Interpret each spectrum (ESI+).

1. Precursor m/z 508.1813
473.1443 59 C24H25O10+ (loss of H2O + NH3)
429.1181 46 C22H21O9+ (loss of C2H9NO2)
403.1025 20 C20H19O9+
385.0920 5
281.1020 81 C14H17O6+
255.0861 6 C12H15O6+
193.0496 100 C10H9O4+
149.0234 39 C8H5O3+
99.0441 12 C5H7O2+
89.0598 6 C4H9O2+
Best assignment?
[M+NH4]+ of C24H26O11; a weak lead is O=C(OCCO)c1ccc(C(=O)OCCOC(=O)c2ccc(C(=O)OCCOCCO)cc2)cc1 or something close to it. Confidence 0.51. RT 453 s.
Structure candidates for C24H26O11 [M+NH4]+, most likely first: O=C(OCCO)c1ccc(C(=O)OCCOC(=O)c2ccc(C(=O)OCCOCCO)cc2)cc1 0.14; other 0.86

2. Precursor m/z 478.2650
478.2686 21 C22H40NO10+ (precursor)
461.2283 14
443.2071 29
433.2087 31 C20H33O10+ (loss of C2H7N)
425.1917 13
415.2166 12
403.1035 33
397.2020 15
385.0920 22
251.0552 78 C12H11O6+
193.0498 100 C10H9O4+
174.9527 21
155.0704 27 C8H11O3+
149.0235 71 C8H5O3+
135.0807 12 C9H11O+
133.0860 22 C6H13O3+
119.0856 14 C9H11+
111.0441 12 C6H7O2+
109.0650 13 C7H9O+
107.0856 18 C8H11+
105.0701 12 C8H9+
101.0600 11 C5H9O2+
99.0442 89 C5H7O2+
95.0855 12 C7H11+
95.0492 11 C6H7O+
93.0698 12 C7H9+
89.0598 37 C4H9O2+
81.0701 16 C6H9+
Annotation?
Ion C22H40NO10+, likely [M+NH4]+ of C22H36O10; structure open. A better scan would help confirm this. Confidence 0.78. RT 455 s.

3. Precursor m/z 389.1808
389.1838 33 C18H29O9+ (precursor)
345.1546 5 C16H25O8+ (loss of C2H4O)
217.1072 16 C10H17O5+
173.0810 30 C8H13O4+
155.0704 100 C8H11O3+
129.0547 5 C6H9O3+
127.0755 6 C7H11O2+
111.0441 16 C6H7O2+
83.0493 9 C5H7O+
Identity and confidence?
[M+H]+ of C18H28O9; a weak lead is 1,4,7,14,17-pentaoxacyclotricosane-8,13,18,23-tetrone, O=C1CCCCC(=O)OCCOC(=O)CCCCC(=O)OCCOCCO1 or something close to it. Confidence 0.51. RT 455 s.
Structure candidates, most likely first: 1,4,7,14,17-pentaoxacyclotricosane-8,13,18,23-tetrone, O=C1CCCCC(=O)OCCOC(=O)CCCCC(=O)OCCOCCO1 as [M+H]+ 0.11; O=C(CCCCC(=O)OCCOC(=O)CCCCC(=O)OCCO)OCCO as [M+H-H2O]+ 0.05; O=C(O)CCCCC(=O)OCCOCCOCCOC(=O)CCCCC(=O)O as [M+H-H2O]+ 0.04; other 0.80

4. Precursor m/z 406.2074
389.1809 100 C18H29O9+ (loss of NH3)
345.1545 6 C16H25O8+ (loss of C2H7NO)
261.1332 4 C12H21O6+
217.1071 17 C10H17O5+
173.0809 28 C8H13O4+
155.0703 88 C8H11O3+
111.0441 11 C6H7O2+
83.0493 5 C5H7O+
Best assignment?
Tentatively 1,4,7,14,17-pentaoxacyclotricosane-8,13,18,23-tetrone, O=C1CCCCC(=O)OCCOC(=O)CCCCC(=O)OCCOCCO1 (C18H28O9, [M+NH4]+). Confidence 0.64. RT 460 s.
Structure candidates for C18H28O9 [M+NH4]+, most likely first: 1,4,7,14,17-pentaoxacyclotricosane-8,13,18,23-tetrone, O=C1CCCCC(=O)OCCOC(=O)CCCCC(=O)OCCOCCO1 0.64; other 0.36

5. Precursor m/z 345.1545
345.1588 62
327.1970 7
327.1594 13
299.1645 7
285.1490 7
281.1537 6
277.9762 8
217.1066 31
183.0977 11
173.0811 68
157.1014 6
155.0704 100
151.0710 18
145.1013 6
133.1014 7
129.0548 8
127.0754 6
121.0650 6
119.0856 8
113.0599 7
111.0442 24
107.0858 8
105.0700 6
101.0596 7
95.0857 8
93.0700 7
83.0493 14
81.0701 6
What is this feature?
The ion at 173.0811 would be the monomer if this is a proton-bound dimer. Ranked ion formulas (unconfirmed): C16H25O8+ 0.62. Top candidate: [M+H]+ of C16H24O8. Under C16H25O8+: peaks explained: 217.1066 C10H17O5+, 173.0811 C8H13O4+, 157.1014 C12H13+, 155.0704 C8H11O3+, 145.1013 C11H13+, 133.1014 C10H13+, 129.0548 C6H9O3+, 127.0754 C7H11O2+, 121.0650 C8H9O+, 119.0856 C9H11+, 113.0599 C6H9O2+, 111.0442 C6H7O2+, 107.0858 C8H11+, 105.0700 C8H9+, 101.0596 C5H9O2+, 95.0857 C7H11+, 93.0700 C7H9+, 83.0493 C5H7O+, 81.0701 C6H9+. RT 462 s.

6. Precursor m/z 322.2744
322.2745 100 C20H36NO2+ (precursor)
305.1750 15
305.1388 10
304.1951 4
304.1595 4
290.2116 7
287.1644 14
287.1284 6
269.1539 5
259.1699 6
259.1328 4
254.2117 87 C15H28NO2+ (loss of C5H8)
252.1960 42 C15H26NO2+ (loss of C5H10)
198.1492 17 C11H20NO2+
186.1490 39 C10H20NO2+
184.1335 50 C10H18NO2+
166.1595 6 C11H20N+
157.0498 4
152.1072 5 C9H14NO+
130.0864 38 C6H12NO2+
127.0755 61 C7H11O2+
118.0863 52 C5H12NO2+
116.0707 13 C5H10NO2+
115.0755 5 C6H11O2+
101.0598 86 C5H9O2+
98.0600 8 C5H8NO+
84.0809 8 C5H10N+
84.0447 4 C4H6NO+
Which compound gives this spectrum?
Ion C20H36NO2+, likely [M+H]+ of C20H35NO2; structure open. Confidence 0.87. RT 462 s.

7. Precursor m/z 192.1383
192.1383 94 C12H18NO+ (precursor)
139.1118 5 C9H15O+ (loss of C3H3N)
121.1012 4 C9H13+ (loss of C3H5NO)
119.0493 100 C8H7O+ (loss of C4H11N)
100.0757 11 C5H10NO+ (loss of C7H8)
97.1013 6 C7H13+ (loss of C5H5NO)
Which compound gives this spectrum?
Tentatively DEET, CCN(CC)C(=O)c1cccc(C)c1 (C12H17NO, [M+H]+). Confidence 0.58. RT 465 s.
Structure candidates for C12H17NO [M+H]+, most likely first: DEET, CCN(CC)C(=O)c1cccc(C)c1 0.58; N,N-diethyl-4-methylbenzamide, CCN(CC)C(=O)c1ccc(C)cc1 0.06; N,N-diethyl-2-methylbenzamide, CCN(CC)C(=O)c1ccccc1C 0.04; other 0.32

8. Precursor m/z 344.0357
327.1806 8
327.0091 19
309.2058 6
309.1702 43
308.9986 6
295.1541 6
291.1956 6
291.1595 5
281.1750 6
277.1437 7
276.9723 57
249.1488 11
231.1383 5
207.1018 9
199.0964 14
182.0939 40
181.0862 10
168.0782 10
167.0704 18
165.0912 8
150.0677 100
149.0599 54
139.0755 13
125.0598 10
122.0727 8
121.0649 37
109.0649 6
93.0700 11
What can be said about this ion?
Losses from the precursor: NH3 to 327.0091. By mass alone: 139.0755 C8H11O2+, 125.0598 C7H9O2+, 121.0649 C8H9O+, 109.0649 C7H9O+, 93.0700 C7H9+. Ranked ion formulas (unconfirmed): C14H15ClNO5S+ 0.36. RT 468 s.

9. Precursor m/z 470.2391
435.2020 67 C23H31O8+ (loss of H2O + NH3)
421.1904 48
417.2291 34
417.1813 43
403.1742 66 C22H27O7+ (loss of CH9NO2)
389.1941 37
385.1639 35 C22H25O6+ (loss of CH11NO3)
375.1821 45
357.1697 45 C21H25O5+
343.1539 44 C20H23O5+
315.1592 35
241.1233 43 C16H17O2+
229.1224 33 C15H17O2+
187.1118 33 C13H15O+
173.0964 35 C12H13O+
159.1170 34 C12H15+
123.0804 43 C8H11O+
121.1012 37 C9H13+
119.0857 54 C9H11+
109.1015 39 C8H13+
109.0649 41 C7H9O+
107.0857 52 C8H11+
99.0441 100 C5H7O2+
95.0857 36 C7H11+
93.0699 35 C7H9+
89.0598 52 C4H9O2+
87.0442 52 C4H7O2+
81.0701 40 C6H9+
What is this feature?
Tentative composition C23H36NO9+. Confidence 0.56. RT 468 s.

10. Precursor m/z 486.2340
451.1958 32 C23H31O9+ (loss of H2O + NH3)
437.1830 29
419.1663 24
391.1744 26 C21H27O7+ (loss of C2H9NO3)
373.1621 20
187.0966 96 C9H15O4+
155.0704 32 C8H11O3+
149.0233 23 C8H5O3+
143.1066 22 C8H15O2+
143.0704 43 C7H11O3+
133.0860 61 C6H13O3+
129.0548 24 C6H9O3+
123.0804 23 C8H11O+
119.0853 22 C9H11+
117.0547 24 C5H9O3+
115.0754 66 C6H11O2+
111.0441 54 C6H7O2+
109.0650 30 C7H9O+
107.0855 26 C8H11+
99.0804 24 C6H11O+
99.0441 34 C5H7O2+
97.0650 21 C6H9O+
95.0857 22 C7H11+
95.0493 24 C6H7O+
89.0598 100 C4H9O2+
87.0443 27 C4H7O2+
83.0494 28 C5H7O+
81.0701 27 C6H9+
Best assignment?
Tentative composition C23H36NO10+. Confidence 0.75. RT 469 s.

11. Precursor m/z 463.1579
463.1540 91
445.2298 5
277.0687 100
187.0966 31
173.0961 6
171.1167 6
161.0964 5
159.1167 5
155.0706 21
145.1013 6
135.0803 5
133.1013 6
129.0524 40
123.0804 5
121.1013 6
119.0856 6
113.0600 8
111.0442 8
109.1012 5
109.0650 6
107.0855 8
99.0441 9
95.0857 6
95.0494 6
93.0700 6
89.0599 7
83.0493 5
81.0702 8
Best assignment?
By mass alone: 171.1167 C13H15+, 155.0706 C8H11O3+, 145.1013 C11H13+, 133.1013 C10H13+, 121.1013 C9H13+, 119.0856 C9H11+, 113.0600 C6H9O2+, 111.0442 C6H7O2+, 109.0650 C7H9O+, 107.0855 C8H11+, 99.0441 C5H7O2+, 95.0857 C7H11+, 95.0494 C6H7O+, 93.0700 C7H9+, 89.0599 C4H9O2+, 83.0493 C5H7O+, 81.0702 C6H9+. Ranked ion formulas (unconfirmed): C21H28NaO10+ 0.40. RT 471 s.

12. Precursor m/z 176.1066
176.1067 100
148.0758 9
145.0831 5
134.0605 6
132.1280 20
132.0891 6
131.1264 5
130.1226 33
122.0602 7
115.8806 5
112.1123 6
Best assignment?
Tentative composition C11H14NO+. A better scan would help confirm this. RT 477 s.

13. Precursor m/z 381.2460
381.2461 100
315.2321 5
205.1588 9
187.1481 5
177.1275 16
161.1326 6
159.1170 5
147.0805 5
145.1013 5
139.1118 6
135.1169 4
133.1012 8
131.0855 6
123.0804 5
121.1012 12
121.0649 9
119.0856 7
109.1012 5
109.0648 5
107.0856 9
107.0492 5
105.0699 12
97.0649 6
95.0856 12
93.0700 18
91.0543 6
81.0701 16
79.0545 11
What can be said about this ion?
Ranked ion formulas (unconfirmed): C22H37O3S+ 0.55. Under C22H37O3S+: fragment formulas: 315.2321 C21H31O2+, 205.1588 C14H21O+, 187.1481 C14H19+, 177.1275 C12H17O+, 161.1326 C12H17+, 159.1170 C12H15+, 147.0805 C10H11O+, 145.1013 C11H13+, 139.1118 C9H15O+, 135.1169 C10H15+, 133.1012 C10H13+, 131.0855 C10H11+, 123.0804 C8H11O+, 121.1012 C9H13+, 121.0649 C8H9O+, 119.0856 C9H11+, 109.1012 C8H13+, 109.0648 C7H9O+, 107.0856 C8H11+, 107.0492 C7H7O+, 105.0699 C8H9+, 97.0649 C6H9O+, 95.0856 C7H11+, 93.0700 C7H9+, 91.0543 C7H7+, 81.0701 C6H9+, 79.0545 C6H7+. RT 478 s.

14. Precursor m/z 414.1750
223.1154 20
207.0653 5 C11H11O4+
193.0497 100 C10H9O4+
192.1384 22 C12H18NO+
187.0967 36 C9H15O4+
177.0736 4
163.0578 6
161.0814 6 C7H13O4+
155.0705 13 C8H11O3+
149.0235 16 C8H5O3+
143.0704 7 C7H11O3+
129.0547 6 C6H9O3+
119.0494 7 C8H7O+
115.0755 10 C6H11O2+
111.0442 15 C6H7O2+
Identity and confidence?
Tentative composition C19H28NO9+. Confidence 0.78. RT 478 s.

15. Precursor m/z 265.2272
247.1691 7
247.1326 7
219.1377 5
207.1015 4
205.1222 7
192.1383 100 C12H18NO+ (loss of C4H11N)
173.1324 4 C13H17+ (loss of C3H12N2O)
159.1170 5
145.1014 5 C11H13+
133.1013 4 C10H13+
131.0857 4 C10H11+
119.0855 5 C9H11+
119.0492 27 C8H7O+
109.0650 4 C7H9O+
107.0855 5 C8H11+
105.0701 4 C8H9+
95.0856 4 C7H11+
81.0702 5 C6H9+
Annotation?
Tentative composition C16H29N2O+. This spectrum alone may not be enough to confirm it. Confidence 0.56. RT 480 s.

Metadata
Source given for the study: environmental samples
Instrument: Q Exactive
Study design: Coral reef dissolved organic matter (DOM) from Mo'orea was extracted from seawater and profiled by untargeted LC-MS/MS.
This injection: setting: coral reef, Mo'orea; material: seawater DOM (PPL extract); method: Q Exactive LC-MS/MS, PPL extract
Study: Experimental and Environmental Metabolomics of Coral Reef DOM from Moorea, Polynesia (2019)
